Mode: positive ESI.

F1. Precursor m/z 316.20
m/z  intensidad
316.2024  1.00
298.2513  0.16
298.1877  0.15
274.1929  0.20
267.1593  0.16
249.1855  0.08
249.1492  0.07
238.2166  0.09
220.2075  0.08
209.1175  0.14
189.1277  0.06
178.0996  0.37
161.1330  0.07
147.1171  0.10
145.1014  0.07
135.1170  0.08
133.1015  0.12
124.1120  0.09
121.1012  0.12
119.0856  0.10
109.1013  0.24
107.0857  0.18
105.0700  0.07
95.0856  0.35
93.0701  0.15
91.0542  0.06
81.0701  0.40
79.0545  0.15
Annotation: Fragments with one fitting formula: 161.1330 C12H17+, 147.1171 C11H15+, 145.1014 C11H13+, 135.1170 C10H15+, 133.1015 C10H13+, 124.1120 C8H14N+, 121.1012 C9H13+, 119.0856 C9H11+, 109.1013 C8H13+, 107.0857 C8H11+, 105.0700 C8H9+, 95.0856 C7H11+, 93.0701 C7H9+, 91.0542 C7H7+, 81.0701 C6H9+, 79.0545 C6H7+. Possible markers: 91.0542 (benzyl or tropylium). Formula: undetermined. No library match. tR 8.8 min.

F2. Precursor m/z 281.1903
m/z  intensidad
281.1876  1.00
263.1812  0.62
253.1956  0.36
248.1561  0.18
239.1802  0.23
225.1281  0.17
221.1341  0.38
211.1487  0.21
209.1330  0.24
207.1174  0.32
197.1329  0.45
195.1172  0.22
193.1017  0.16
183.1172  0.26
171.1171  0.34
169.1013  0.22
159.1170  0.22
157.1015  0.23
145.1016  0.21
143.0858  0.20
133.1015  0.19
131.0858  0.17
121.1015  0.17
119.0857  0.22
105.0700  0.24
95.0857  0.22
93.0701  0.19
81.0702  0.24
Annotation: Fragments with one fitting formula: 171.1171 C13H15+, 169.1013 C13H13+, 159.1170 C12H15+, 157.1015 C12H13+, 145.1016 C11H13+, 143.0858 C11H11+, 133.1015 C10H13+, 131.0858 C10H11+, 121.1015 C9H13+, 119.0857 C9H11+, 105.0700 C8H9+, 95.0857 C7H11+, 93.0701 C7H9+, 81.0702 C6H9+. Formula: undetermined. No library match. tR 9.0 min.

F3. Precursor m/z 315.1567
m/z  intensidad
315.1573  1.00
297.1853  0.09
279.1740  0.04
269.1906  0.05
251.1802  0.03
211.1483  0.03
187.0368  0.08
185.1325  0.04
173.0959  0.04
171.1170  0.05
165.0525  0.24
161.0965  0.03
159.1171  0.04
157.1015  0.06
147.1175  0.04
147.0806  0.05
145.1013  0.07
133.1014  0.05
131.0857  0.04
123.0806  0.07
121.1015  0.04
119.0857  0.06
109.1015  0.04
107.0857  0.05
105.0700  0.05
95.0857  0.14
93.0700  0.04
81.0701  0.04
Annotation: Fragments with one fitting formula: 171.1170 C13H15+, 159.1171 C12H15+, 157.1015 C12H13+, 147.1175 C11H15+, 145.1013 C11H13+, 133.1014 C10H13+, 131.0857 C10H11+, 123.0806 C8H11O+, 121.1015 C9H13+, 119.0857 C9H11+, 109.1015 C8H13+, 107.0857 C8H11+, 105.0700 C8H9+, 95.0857 C7H11+, 93.0700 C7H9+, 81.0701 C6H9+. Formula: undetermined. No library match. tR 8.2 min.

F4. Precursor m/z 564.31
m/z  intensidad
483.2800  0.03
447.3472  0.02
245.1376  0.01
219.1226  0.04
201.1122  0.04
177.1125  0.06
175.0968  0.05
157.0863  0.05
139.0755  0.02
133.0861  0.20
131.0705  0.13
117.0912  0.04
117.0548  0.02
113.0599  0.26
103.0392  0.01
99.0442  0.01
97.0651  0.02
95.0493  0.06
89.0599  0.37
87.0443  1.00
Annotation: Fragments with one fitting formula: 157.0863 C8H13O3+, 133.0861 C6H13O3+, 131.0705 C6H11O3+, 113.0599 C6H9O2+, 95.0493 C6H7O+, 89.0599 C4H9O2+, 87.0443 C4H7O2+. Possible markers: 133.0861 (polyethylene glycol unit), 89.0599 (polyethylene glycol unit). Formula: undetermined. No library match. tR 5.1 min.

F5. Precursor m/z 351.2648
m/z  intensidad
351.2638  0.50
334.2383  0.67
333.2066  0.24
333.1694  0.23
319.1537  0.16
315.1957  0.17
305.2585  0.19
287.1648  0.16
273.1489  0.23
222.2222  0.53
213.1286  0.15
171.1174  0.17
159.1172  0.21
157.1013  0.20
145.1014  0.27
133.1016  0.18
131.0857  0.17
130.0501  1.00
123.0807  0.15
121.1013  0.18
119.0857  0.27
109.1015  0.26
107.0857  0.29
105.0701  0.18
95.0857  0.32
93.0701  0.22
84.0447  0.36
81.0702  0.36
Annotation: Fragments with one fitting formula: 171.1174 C13H15+, 159.1172 C12H15+, 157.1013 C12H13+, 145.1014 C11H13+, 133.1016 C10H13+, 131.0857 C10H11+, 130.0501 C5H8NO3+, 123.0807 C8H11O+, 121.1013 C9H13+, 119.0857 C9H11+, 109.1015 C8H13+, 107.0857 C8H11+, 105.0701 C8H9+, 95.0857 C7H11+, 93.0701 C7H9+, 84.0447 C4H6NO+, 81.0702 C6H9+. Possible markers: 84.0447 (glutamate or glutamine fragment). Formula: undetermined. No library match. tR 8.2 min.

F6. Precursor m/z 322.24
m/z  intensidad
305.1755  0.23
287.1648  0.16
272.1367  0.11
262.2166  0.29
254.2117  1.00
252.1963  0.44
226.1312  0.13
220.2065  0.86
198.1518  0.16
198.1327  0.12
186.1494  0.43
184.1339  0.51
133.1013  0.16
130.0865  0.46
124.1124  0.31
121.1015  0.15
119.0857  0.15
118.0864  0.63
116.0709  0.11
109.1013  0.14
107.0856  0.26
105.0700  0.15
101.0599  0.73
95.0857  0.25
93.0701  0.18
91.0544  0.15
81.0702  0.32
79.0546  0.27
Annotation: Fragments with one fitting formula: 121.1015 C9H13+, 119.0857 C9H11+, 118.0864 C5H12NO2+, 116.0709 C5H10NO2+, 109.1013 C8H13+, 107.0856 C8H11+, 105.0700 C8H9+, 101.0599 C5H9O2+, 95.0857 C7H11+, 93.0701 C7H9+, 91.0544 C7H7+, 81.0702 C6H9+, 79.0546 C6H7+. Formula: undetermined. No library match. tR 8.0 min.

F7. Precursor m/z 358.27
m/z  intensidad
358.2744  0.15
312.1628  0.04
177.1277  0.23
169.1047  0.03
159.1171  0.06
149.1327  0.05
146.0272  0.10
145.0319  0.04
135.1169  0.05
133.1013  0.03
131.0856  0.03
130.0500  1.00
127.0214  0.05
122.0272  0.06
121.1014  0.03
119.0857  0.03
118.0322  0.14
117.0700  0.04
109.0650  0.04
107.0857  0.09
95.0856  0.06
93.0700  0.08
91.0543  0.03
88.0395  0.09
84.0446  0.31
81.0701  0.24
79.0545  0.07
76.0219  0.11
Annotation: Fragments with one fitting formula: 149.1327 C11H17+, 130.0500 C5H8NO3+, 107.0857 C8H11+, 95.0856 C7H11+, 93.0700 C7H9+, 88.0395 C3H6NO2+, 84.0446 C4H6NO+, 81.0701 C6H9+, 79.0545 C6H7+. Possible markers: 84.0446 (glutamate or glutamine fragment). Formula: undetermined. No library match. tR 8.3 min.

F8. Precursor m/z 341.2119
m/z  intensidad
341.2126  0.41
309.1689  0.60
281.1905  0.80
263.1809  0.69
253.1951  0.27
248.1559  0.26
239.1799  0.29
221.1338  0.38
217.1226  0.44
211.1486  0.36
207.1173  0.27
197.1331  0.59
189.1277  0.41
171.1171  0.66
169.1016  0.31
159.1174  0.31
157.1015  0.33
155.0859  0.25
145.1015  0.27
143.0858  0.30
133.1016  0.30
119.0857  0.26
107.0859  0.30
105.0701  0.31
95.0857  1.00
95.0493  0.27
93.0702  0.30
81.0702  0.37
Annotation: Fragments with one fitting formula: 171.1171 C13H15+, 169.1016 C13H13+, 159.1174 C12H15+, 157.1015 C12H13+, 155.0859 C12H11+, 145.1015 C11H13+, 143.0858 C11H11+, 133.1016 C10H13+, 119.0857 C9H11+, 107.0859 C8H11+, 105.0701 C8H9+, 95.0857 C7H11+, 95.0493 C6H7O+, 93.0702 C7H9+, 81.0702 C6H9+. Formula: undetermined. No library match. tR 9.0 min.

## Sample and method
Source given for the study: environmental samples
Mass spectrometer: Q Exactive
Study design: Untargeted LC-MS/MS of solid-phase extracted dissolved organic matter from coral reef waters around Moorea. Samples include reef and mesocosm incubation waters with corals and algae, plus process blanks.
Setting: coral reef, Moorea
Material: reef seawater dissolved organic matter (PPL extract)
Extract: solid-phase extraction (PPL)
Project: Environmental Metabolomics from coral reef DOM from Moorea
